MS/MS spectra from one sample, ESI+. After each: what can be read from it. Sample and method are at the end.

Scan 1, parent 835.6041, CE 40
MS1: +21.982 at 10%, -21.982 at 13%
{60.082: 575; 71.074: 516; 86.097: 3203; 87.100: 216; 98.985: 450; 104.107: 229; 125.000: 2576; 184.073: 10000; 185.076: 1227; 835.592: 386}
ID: [M+H]+ of PC 40:6, C48H84NO8P. What was isolated is the M+1 isotope of that ion. Estimated probability 0.91. Retention 741 s.

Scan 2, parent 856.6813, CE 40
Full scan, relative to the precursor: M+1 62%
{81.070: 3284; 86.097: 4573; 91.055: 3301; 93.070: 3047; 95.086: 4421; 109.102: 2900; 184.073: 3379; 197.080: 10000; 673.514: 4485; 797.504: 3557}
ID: Small ions: 109.102 C8H13+, 95.086 C7H11+, 93.070 C7H9+, 91.055 C7H7+, 86.097 C5H12N+, 81.070 C6H9+. Formula: undetermined. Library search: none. Retention 777 s.

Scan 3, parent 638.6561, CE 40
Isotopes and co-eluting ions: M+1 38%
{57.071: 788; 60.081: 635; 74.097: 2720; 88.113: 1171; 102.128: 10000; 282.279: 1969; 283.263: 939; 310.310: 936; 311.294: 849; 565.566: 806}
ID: Small ions: 102.128 C6H16N+, 88.113 C5H14N+, 74.097 C4H12N+, 60.081 C3H10N+, 57.071 C4H9+. Tentative formulas, best first: C45H84N+ (score 0.17, explains 49%). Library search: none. Retention 787 s.

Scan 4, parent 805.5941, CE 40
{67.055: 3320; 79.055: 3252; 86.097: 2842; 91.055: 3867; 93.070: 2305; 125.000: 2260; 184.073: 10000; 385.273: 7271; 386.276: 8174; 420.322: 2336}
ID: Ion formula C47H83NO7P+; adduct and structure open. Class: Glycerophospholipids. What was isolated is the M+1 isotope of that ion. Estimated probability 0.95. The spectrum may be mixed. Retention 789 s.

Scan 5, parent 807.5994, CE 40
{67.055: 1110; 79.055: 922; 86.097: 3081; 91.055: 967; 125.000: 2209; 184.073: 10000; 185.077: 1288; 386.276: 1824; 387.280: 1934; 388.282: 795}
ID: Ion formula probably C46H84N2O7P+. This ion alone may not settle the call. Estimated probability 0.83. The spectrum may be mixed. Retention 791 s.
Peaks: 67.055 = C5H7+; 79.055 = C6H7+; 86.097 = C5H12N+; 91.055 = C7H7+; 125.000 = C2H6O4P+; 184.073 = C5H15NO4P+

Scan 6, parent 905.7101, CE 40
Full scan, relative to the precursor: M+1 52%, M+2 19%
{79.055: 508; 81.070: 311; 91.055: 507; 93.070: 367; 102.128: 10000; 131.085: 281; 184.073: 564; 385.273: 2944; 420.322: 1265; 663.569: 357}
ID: Small ions: 102.128 C6H16N+, 91.055 C7H7+, 79.055 C6H7+. Formula: undetermined. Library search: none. Retention 793 s.

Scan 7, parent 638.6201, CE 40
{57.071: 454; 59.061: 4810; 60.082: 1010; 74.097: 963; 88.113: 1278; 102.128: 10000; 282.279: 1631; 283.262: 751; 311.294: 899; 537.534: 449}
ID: Small ions: 102.128 C6H16N+, 88.113 C5H14N+, 74.097 C4H12N+, 60.082 C3H10N+, 59.061 C2H7N2+. Formula: undetermined. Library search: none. The spectrum may be mixed. Retention 795 s.

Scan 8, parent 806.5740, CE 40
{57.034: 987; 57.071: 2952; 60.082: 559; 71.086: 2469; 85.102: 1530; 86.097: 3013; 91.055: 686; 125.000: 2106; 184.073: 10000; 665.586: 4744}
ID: A weak lead: PC 38:6, C46H80NO8P, [M+H]+. This scan alone may not settle the call. Estimated probability 0.67. The spectrum may be mixed. Retention 800 s.
Peaks: 57.034 = C3H5O+; 57.071 = C4H9+; 60.082 = C3H10N+; 71.086 = C5H11+; 85.102 = C6H13+; 86.097 = C5H12N+; 91.055 = C7H7+; 125.000 = C2H6O4P+; 184.073 = C5H15NO4P+; 665.586 = C45H77O3+ loss of CH4NO5P

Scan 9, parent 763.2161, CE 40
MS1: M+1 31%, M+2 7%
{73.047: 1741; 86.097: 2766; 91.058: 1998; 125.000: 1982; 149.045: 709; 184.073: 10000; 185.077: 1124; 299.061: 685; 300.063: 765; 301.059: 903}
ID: Small ions: 86.097 C5H12N+. Formula: undetermined. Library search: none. Retention 805 s.

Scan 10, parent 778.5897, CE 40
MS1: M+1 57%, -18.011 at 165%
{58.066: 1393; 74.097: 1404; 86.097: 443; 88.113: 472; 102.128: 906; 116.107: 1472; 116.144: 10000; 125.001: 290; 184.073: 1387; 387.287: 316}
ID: Small ions: 116.144 C7H18N+, 102.128 C6H16N+, 74.097 C4H12N+, 58.066 C3H8N+. Formula: undetermined. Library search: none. Retention 806 s.

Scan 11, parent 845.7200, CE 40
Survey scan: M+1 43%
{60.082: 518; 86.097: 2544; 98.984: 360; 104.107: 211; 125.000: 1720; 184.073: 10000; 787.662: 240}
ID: Small ions: 86.097 C5H12N+, 60.082 C3H10N+. Formula: undetermined. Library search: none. Retention 807 s.

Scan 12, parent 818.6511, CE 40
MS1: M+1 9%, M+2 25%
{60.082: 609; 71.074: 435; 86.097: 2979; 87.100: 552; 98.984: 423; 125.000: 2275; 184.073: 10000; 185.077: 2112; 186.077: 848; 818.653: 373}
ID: Probably PC 38:1, C46H90NO8P, as [M+H]+. What was isolated is the M+2 isotope of that ion. Estimated probability 0.79. Retention 807 s.

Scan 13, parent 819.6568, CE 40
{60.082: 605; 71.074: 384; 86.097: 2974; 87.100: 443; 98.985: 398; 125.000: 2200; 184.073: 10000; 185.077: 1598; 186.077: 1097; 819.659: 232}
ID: Likely formula C45H88NO8P ([M+NH4]+, ion C45H92N2O8P+). Estimated probability 0.72. The spectrum may be mixed. Retention 809 s.
Peaks: 60.082 = C3H10N+; 86.097 = C5H12N+; 125.000 = C2H6O4P+; 184.073 = C5H15NO4P+; 819.659 = precursor

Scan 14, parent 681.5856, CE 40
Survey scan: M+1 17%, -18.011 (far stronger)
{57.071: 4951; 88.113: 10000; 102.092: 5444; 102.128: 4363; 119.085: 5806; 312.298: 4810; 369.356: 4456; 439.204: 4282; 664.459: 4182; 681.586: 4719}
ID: Small ions: 119.085 C9H11+, 102.128 C6H16N+, 102.092 C5H12NO+, 88.113 C5H14N+, 57.071 C4H9+. Formula: undetermined. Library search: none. Retention 809 s.

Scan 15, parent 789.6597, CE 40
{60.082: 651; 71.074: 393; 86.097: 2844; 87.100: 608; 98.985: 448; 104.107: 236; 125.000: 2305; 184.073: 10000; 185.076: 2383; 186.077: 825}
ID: Small ions: 86.097 C5H12N+, 60.082 C3H10N+. Formula: undetermined. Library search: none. The spectrum may be mixed. Retention 810 s.

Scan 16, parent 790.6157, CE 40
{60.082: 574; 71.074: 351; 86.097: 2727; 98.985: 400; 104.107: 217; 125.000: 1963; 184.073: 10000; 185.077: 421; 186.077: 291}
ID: Small ions: 86.097 C5H12N+, 60.082 C3H10N+. Formula: undetermined. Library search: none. The spectrum may be mixed. Retention 811 s.

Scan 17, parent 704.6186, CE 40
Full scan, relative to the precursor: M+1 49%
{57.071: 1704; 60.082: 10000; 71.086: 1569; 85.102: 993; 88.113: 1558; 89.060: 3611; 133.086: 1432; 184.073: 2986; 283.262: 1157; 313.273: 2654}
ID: Small ions: 89.060 C4H9O2+, 88.113 C5H14N+, 85.102 C6H13+, 71.086 C5H11+, 60.082 C3H10N+, 57.071 C4H9+. Formula: undetermined. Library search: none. Retention 811 s.

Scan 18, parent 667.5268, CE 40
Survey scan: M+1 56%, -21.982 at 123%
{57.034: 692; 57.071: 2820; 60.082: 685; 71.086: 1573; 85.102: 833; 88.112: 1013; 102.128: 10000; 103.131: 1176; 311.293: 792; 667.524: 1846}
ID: Ion formula probably C41H72NaO5+. This ion alone may not settle the call. Some main peaks are unassigned, so the spectrum may be mixed. Retention 811 s.

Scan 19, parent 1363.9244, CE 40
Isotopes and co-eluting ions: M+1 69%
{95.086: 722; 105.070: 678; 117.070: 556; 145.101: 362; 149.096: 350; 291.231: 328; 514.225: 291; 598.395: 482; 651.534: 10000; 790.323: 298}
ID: Small ions: 117.070 C9H9+, 105.070 C8H9+, 95.086 C7H11+. Formula: undetermined. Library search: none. Retention 811 s.

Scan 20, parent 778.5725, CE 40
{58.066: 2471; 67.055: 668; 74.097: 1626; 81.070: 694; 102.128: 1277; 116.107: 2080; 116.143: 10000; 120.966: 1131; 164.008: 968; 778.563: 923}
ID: Probably PE O-38:3, C43H82NO7P, as [M+Na]+. This ion alone may not settle the call. Estimated probability 0.86. The spectrum may be mixed. Retention 813 s.
Peaks: 58.066 = C3H8N+; 67.055 = C5H7+; 74.097 = C4H12N+; 81.070 = C6H9+; 102.128 = C6H16N+; 116.107 = C6H14NO+; 116.143 = C7H18N+; 164.008 = C2H8NNaO4P+

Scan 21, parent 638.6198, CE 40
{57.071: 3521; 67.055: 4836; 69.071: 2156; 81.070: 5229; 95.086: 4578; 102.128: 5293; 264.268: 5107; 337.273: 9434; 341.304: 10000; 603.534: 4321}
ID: Small ions: 102.128 C6H16N+, 95.086 C7H11+, 81.070 C6H9+, 69.071 C5H9+, 67.055 C5H7+, 57.071 C4H9+. Formula: undetermined. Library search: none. The spectrum may be mixed. Retention 815 s.

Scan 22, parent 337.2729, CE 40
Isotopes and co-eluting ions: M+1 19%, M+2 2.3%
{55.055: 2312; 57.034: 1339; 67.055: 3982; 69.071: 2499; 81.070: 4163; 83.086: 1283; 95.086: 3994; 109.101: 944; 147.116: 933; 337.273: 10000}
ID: Probably MG 18:2, C21H38O4, as [M+H-H2O]+. Estimated probability 0.88. Retention 817 s.
Peaks: 55.055 = C4H7+; 57.034 = C3H5O+; 67.055 = C5H7+; 69.071 = C5H9+; 81.070 = C6H9+; 83.086 = C6H11+; 95.086 = C7H11+; 109.101 = C8H13+; 147.116 = C11H15+ loss of C10H22O3; 337.273 = precursor

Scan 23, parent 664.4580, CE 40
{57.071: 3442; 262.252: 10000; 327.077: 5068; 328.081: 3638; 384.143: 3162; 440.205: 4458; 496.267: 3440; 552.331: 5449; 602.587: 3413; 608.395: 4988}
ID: Ion formula C42H64O4P+; adduct and structure open. What was isolated is the M+1 isotope of that ion. The spectrum may be mixed. Retention 820 s.

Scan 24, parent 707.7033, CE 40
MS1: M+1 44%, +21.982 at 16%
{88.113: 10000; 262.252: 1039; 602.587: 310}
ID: Small ions: 88.113 C5H14N+. Tentative formulas, best first: C45H91N2O3+ (score 0.32, explains 90%). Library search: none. Retention 821 s.

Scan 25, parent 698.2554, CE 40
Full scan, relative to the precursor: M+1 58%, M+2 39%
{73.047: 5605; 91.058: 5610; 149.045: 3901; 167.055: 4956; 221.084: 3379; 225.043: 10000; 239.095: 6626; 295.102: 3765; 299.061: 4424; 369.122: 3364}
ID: Likely siloxane background ion. Estimated probability 0.95. Retention 821 s.

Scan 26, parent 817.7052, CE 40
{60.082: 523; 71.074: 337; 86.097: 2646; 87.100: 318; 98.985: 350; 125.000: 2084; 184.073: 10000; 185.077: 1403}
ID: A weak lead: SM 42:1;O2, C47H95N2O6P, [M+H]+. What was isolated is the M+2 isotope of that ion. Estimated probability 0.68. The spectrum may be mixed. Retention 822 s.

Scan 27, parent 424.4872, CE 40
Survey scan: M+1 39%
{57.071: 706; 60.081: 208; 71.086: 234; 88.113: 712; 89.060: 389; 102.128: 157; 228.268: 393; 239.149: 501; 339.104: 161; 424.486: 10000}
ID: Ion formula probably C29H62N+. Class: Organonitrogen compounds. This scan alone may not settle the call. Estimated probability 0.75. Retention 822 s.
Peaks: 57.071 = C4H9+; 60.081 = C3H10N+; 71.086 = C5H11+; 88.113 = C5H14N+; 102.128 = C6H16N+; 228.268 = C15H34N+ loss of C14H28; 424.486 = precursor

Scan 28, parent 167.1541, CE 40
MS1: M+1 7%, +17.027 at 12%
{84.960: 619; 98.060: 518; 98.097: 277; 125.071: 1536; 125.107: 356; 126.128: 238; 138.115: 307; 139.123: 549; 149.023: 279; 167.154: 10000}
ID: Ion formula probably C10H19N2+. Retention 827 s.

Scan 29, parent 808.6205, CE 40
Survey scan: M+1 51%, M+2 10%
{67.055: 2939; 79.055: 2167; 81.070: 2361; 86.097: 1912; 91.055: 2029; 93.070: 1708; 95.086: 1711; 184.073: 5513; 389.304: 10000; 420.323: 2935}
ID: Ion formula C47H87NO7P+; adduct and structure open. Class: Glycerophospholipids. Estimated probability 0.97. Retention 829 s.
Peaks: 67.055 = C5H7+; 79.055 = C6H7+; 81.070 = C6H9+; 86.097 = C5H12N+; 91.055 = C7H7+; 93.070 = C7H9+; 95.086 = C7H11+; 184.073 = C5H15NO4P+; 420.323 = C22H47NO4P+

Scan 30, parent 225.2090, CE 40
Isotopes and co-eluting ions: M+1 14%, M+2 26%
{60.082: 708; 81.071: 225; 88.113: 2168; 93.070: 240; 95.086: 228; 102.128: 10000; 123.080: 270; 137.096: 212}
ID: Small ions: 102.128 C6H16N+, 88.113 C5H14N+, 60.082 C3H10N+. Formula: undetermined. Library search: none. Retention 831 s.

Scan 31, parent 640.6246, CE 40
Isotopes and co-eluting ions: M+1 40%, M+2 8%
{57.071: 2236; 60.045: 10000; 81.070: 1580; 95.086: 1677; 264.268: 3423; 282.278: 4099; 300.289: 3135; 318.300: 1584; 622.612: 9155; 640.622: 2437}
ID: A weak lead: Cer 40:0;O3, C40H81NO4, [M+H]+. Estimated probability 0.61. Retention 832 s.
Peaks: 57.071 = C4H9+; 60.045 = C2H6NO+; 81.070 = C6H9+; 95.086 = C7H11+; 264.268 = C18H34N+; 282.278 = C18H36NO+; 300.289 = C18H38NO2+; 318.300 = C18H40NO3+; 622.612 = C40H80NO3+ loss of H2O; 640.622 = precursor

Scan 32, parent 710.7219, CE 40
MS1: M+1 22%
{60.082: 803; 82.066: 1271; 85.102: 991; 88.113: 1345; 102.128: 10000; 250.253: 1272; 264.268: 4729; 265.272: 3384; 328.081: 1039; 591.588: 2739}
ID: Small ions: 102.128 C6H16N+, 88.113 C5H14N+, 85.102 C6H13+, 82.066 C5H8N+, 60.082 C3H10N+. Formula: undetermined. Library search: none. Retention 834 s.

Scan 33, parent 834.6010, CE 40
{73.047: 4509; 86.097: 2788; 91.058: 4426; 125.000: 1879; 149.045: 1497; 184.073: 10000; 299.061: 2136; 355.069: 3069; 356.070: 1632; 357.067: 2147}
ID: Probably PC 40:6, C48H84NO8P, as [M+H]+. The spectrum may be mixed. Retention 836 s.

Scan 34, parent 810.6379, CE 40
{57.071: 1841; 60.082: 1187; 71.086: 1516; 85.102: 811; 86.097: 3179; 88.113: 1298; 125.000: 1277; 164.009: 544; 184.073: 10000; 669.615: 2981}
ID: Ion formula probably C47H89NO7P+. This scan alone may not settle the call. Estimated probability 0.71. The spectrum may be mixed. Retention 836 s.
Peaks: 57.071 = C4H9+; 60.082 = C3H10N+; 71.086 = C5H11+; 85.102 = C6H13+; 86.097 = C5H12N+; 88.113 = C5H14N+; 125.000 = C2H6O4P+; 184.073 = C5H15NO4P+

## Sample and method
Organism or sample type: Mus musculus
Instrument: Thermo Q Exactive Plus Orbitrap
Material: heart
Genotype: Fgf21 floxed control (wild type)
Treatment: sham surgery (control)
Time: 3 days post-surgery
Method: positive ion mode, reversed phase C18
Run details: timepoint: 3 Days
Project: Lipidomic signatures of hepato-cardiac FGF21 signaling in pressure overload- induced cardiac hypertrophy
